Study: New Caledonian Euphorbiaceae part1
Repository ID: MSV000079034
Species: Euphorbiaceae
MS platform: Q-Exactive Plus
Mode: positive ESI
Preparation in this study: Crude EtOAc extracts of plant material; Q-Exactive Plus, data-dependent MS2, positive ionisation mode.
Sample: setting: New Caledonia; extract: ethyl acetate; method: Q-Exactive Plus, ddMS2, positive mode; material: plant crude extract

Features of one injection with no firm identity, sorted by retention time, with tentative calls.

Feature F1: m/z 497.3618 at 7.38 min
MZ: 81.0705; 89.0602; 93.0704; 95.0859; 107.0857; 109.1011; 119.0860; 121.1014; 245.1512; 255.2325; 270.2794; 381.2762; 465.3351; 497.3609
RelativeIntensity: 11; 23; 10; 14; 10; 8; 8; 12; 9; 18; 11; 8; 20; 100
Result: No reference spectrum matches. Formula: undetermined. Fragments with one fitting formula: 119.0860 C9H11+, 109.1011 C8H13+, 107.0857 C8H11+, 95.0859 C7H11+, 93.0704 C7H9+, 89.0602 C4H9O2+, 81.0705 C6H9+. Often a marker: 89.0602 (polyethylene glycol unit); isomers are possible.

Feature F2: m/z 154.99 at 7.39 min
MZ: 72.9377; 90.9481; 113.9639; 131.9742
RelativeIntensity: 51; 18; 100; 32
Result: Reads as inorganic or metal-containing ion. Estimated probability 0.80.

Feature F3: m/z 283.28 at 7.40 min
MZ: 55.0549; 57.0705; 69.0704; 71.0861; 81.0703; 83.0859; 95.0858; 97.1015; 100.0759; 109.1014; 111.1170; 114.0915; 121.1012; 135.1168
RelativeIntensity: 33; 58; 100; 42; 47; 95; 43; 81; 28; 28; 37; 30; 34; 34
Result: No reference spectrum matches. Formula: undetermined. Fragments with one fitting formula: 83.0859 C6H11+, 81.0703 C6H9+, 71.0861 C5H11+, 69.0704 C5H9+, 57.0705 C4H9+, 55.0549 C4H7+.

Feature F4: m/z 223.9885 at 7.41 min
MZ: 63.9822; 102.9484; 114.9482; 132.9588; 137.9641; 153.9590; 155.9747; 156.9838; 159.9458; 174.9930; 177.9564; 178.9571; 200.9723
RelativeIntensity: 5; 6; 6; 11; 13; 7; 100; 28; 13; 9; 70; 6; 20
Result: Reads as inorganic or metal-containing ion. Estimated probability 0.80.

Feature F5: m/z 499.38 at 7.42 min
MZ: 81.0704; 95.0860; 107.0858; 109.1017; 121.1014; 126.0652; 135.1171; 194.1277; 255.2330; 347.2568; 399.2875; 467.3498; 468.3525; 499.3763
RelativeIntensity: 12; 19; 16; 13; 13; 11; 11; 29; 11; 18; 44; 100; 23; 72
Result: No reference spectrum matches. Formula: undetermined. Fragments with one fitting formula: 109.1017 C8H13+, 107.0858 C8H11+, 95.0860 C7H11+, 81.0704 C6H9+.

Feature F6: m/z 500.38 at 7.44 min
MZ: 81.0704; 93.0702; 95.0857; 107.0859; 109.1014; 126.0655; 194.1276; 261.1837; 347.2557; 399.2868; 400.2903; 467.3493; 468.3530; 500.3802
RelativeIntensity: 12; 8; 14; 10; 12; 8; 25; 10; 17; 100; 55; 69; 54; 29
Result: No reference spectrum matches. Formula: undetermined. Fragments with one fitting formula: 109.1014 C8H13+, 107.0859 C8H11+, 95.0857 C7H11+, 93.0702 C7H9+, 81.0704 C6H9+.

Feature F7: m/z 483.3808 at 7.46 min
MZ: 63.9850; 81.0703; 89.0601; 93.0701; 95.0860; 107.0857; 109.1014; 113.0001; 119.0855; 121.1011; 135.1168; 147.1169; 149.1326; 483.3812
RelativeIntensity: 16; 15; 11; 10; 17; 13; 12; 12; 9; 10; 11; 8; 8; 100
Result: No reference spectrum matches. Formula: undetermined. Fragments with one fitting formula: 149.1326 C11H17+, 119.0855 C9H11+, 109.1014 C8H13+, 107.0857 C8H11+, 95.0860 C7H11+, 93.0701 C7H9+, 89.0601 C4H9O2+, 81.0703 C6H9+. Often a marker: 89.0601 (polyethylene glycol unit); isomers are possible.

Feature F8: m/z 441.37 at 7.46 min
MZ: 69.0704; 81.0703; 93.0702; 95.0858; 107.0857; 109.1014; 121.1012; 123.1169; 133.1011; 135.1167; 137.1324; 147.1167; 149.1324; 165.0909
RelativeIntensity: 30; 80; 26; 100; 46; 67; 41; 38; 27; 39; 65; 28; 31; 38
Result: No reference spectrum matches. Formula: undetermined. Fragments with one fitting formula: 149.1324 C11H17+, 137.1324 C10H17+, 123.1169 C9H15+, 109.1014 C8H13+, 107.0857 C8H11+, 95.0858 C7H11+, 93.0702 C7H9+, 81.0703 C6H9+, 69.0704 C5H9+.

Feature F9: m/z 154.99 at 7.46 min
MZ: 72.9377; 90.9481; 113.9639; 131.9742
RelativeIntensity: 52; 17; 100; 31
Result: Reads as inorganic or metal-containing ion. Estimated probability 0.80.

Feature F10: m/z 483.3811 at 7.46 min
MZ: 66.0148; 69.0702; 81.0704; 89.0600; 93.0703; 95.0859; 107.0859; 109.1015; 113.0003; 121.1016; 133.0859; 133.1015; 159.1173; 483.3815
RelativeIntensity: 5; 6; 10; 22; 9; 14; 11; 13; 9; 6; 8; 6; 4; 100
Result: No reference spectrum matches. Formula: undetermined. Fragments with one fitting formula: 159.1173 C12H15+, 109.1015 C8H13+, 107.0859 C8H11+, 95.0859 C7H11+, 93.0703 C7H9+, 89.0600 C4H9O2+, 81.0704 C6H9+, 69.0702 C5H9+. Often a marker: 89.0600 (polyethylene glycol unit); isomers are possible.

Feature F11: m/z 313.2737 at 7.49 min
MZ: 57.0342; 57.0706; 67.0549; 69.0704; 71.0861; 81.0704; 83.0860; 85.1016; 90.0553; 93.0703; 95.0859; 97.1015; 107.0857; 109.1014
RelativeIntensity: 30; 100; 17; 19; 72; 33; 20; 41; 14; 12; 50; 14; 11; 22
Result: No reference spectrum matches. Formula: undetermined. Fragments with one fitting formula: 109.1014 C8H13+, 107.0857 C8H11+, 97.1015 C7H13+, 95.0859 C7H11+, 93.0703 C7H9+, 90.0553 C3H8NO2+, 85.1016 C6H13+, 83.0860 C6H11+, 81.0704 C6H9+, 71.0861 C5H11+, 69.0704 C5H9+, 67.0549 C5H7+, 57.0706 C4H9+.

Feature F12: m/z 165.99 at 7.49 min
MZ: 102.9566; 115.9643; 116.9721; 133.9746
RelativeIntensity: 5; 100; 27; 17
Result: Reads as inorganic or metal-containing ion. Estimated probability 0.80.

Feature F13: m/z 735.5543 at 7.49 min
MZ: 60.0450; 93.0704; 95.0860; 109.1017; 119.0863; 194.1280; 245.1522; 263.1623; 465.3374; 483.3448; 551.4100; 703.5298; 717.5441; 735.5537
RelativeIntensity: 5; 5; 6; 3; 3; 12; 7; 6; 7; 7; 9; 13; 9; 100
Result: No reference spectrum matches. Formula: undetermined. Fragments with one fitting formula: 119.0863 C9H11+, 109.1017 C8H13+, 95.0860 C7H11+, 93.0704 C7H9+, 60.0450 C2H6NO+.

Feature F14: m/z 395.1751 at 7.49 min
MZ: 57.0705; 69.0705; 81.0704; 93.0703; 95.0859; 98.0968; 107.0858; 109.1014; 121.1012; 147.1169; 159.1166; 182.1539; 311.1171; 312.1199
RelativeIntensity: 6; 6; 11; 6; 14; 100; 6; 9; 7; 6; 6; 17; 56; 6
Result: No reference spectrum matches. Formula: undetermined. Fragments with one fitting formula: 159.1166 C12H15+, 109.1014 C8H13+, 107.0858 C8H11+, 98.0968 C6H12N+, 95.0859 C7H11+, 93.0703 C7H9+, 81.0704 C6H9+, 69.0705 C5H9+, 57.0705 C4H9+.

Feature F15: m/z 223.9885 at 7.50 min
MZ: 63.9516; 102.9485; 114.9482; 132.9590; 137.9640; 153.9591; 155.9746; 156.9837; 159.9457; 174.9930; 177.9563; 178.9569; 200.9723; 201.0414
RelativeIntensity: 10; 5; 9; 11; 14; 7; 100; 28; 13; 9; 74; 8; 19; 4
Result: Reads as inorganic or metal-containing ion. Estimated probability 0.80.

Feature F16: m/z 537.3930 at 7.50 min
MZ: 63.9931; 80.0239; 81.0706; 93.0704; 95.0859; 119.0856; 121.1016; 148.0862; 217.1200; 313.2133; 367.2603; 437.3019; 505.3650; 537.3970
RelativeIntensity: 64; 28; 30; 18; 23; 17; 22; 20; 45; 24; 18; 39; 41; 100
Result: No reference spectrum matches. Formula: undetermined. Fragments with one fitting formula: 119.0856 C9H11+, 95.0859 C7H11+, 93.0704 C7H9+, 81.0706 C6H9+, 80.0239 C3H2N3+.

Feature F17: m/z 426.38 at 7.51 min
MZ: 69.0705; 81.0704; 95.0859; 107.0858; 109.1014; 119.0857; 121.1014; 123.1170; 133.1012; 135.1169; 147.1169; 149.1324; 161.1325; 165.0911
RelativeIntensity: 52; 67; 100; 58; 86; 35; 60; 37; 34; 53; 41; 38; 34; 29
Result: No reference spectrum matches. Formula: undetermined. Fragments with one fitting formula: 161.1325 C12H17+, 149.1324 C11H17+, 123.1170 C9H15+, 119.0857 C9H11+, 109.1014 C8H13+, 107.0858 C8H11+, 95.0859 C7H11+, 81.0704 C6H9+, 69.0705 C5H9+.

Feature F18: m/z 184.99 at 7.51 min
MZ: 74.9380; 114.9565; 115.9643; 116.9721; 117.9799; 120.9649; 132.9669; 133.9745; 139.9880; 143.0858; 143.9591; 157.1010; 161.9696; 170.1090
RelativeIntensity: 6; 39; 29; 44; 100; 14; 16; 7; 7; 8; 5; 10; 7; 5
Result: Reads as inorganic or metal-containing ion. Estimated probability 0.80.

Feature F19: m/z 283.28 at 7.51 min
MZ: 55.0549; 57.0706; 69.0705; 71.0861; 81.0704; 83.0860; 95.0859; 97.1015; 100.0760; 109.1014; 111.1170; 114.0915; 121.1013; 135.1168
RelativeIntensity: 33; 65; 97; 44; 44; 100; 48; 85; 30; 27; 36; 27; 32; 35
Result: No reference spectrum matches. Formula: undetermined. Fragments with one fitting formula: 83.0860 C6H11+, 81.0704 C6H9+, 71.0861 C5H11+, 69.0705 C5H9+, 57.0706 C4H9+, 55.0549 C4H7+.

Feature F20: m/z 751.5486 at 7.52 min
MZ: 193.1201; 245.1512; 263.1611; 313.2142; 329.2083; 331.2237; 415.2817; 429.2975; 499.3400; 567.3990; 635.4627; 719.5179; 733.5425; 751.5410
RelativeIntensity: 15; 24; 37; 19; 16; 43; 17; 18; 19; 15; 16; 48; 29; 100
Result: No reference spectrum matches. Formula: undetermined.

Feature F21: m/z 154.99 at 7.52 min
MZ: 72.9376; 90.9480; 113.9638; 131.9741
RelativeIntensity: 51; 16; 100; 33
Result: Reads as inorganic or metal-containing ion. Estimated probability 0.80.

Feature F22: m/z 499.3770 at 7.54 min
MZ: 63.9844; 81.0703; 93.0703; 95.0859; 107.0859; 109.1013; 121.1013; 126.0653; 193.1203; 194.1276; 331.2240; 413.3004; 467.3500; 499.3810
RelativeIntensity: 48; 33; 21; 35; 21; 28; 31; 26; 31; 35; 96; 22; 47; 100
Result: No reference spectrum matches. Formula: undetermined. Fragments with one fitting formula: 109.1013 C8H13+, 107.0859 C8H11+, 95.0859 C7H11+, 93.0703 C7H9+, 81.0703 C6H9+.

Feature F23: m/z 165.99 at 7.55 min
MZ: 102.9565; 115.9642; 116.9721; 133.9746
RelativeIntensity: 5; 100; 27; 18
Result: Reads as inorganic or metal-containing ion. Estimated probability 0.80.

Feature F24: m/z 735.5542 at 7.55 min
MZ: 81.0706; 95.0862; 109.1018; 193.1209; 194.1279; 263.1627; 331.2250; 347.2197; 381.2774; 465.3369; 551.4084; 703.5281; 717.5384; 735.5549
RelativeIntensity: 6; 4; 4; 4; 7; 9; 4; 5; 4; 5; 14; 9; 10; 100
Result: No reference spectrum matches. Formula: undetermined. Fragments with one fitting formula: 109.1018 C8H13+, 95.0862 C7H11+.

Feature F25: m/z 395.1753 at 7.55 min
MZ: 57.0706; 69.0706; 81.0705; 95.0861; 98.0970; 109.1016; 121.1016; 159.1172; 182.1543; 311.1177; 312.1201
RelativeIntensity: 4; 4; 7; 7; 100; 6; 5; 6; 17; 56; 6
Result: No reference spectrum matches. Formula: undetermined. Fragments with one fitting formula: 159.1172 C12H15+, 109.1016 C8H13+, 98.0970 C6H12N+, 95.0861 C7H11+, 81.0705 C6H9+.

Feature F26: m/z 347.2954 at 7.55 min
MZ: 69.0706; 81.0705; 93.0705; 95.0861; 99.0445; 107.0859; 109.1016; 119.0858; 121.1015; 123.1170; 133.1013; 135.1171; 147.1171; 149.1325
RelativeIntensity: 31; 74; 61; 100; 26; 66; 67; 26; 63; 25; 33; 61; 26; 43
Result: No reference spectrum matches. Formula: undetermined. Fragments with one fitting formula: 149.1325 C11H17+, 123.1170 C9H15+, 119.0858 C9H11+, 109.1016 C8H13+, 107.0859 C8H11+, 99.0445 C5H7O2+, 95.0861 C7H11+, 93.0705 C7H9+, 81.0705 C6H9+, 69.0706 C5H9+.

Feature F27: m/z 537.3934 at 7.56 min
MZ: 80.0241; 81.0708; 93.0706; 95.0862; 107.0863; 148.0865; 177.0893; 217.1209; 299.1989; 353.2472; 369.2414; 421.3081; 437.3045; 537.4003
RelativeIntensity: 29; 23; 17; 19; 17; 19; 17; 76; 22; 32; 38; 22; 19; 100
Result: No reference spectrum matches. Formula: undetermined. Fragments with one fitting formula: 95.0862 C7H11+, 93.0706 C7H9+, 80.0241 C3H2N3+.

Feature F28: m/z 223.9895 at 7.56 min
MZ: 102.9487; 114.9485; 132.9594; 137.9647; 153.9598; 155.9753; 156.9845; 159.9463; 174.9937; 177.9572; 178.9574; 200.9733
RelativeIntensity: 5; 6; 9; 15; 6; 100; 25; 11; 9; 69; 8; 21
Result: Reads as inorganic or metal-containing ion. Estimated probability 0.80.

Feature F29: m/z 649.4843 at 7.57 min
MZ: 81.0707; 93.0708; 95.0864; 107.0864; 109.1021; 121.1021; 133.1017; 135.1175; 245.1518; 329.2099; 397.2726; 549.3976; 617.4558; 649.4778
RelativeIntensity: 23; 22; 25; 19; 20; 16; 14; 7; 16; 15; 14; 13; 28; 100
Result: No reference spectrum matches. Formula: undetermined.
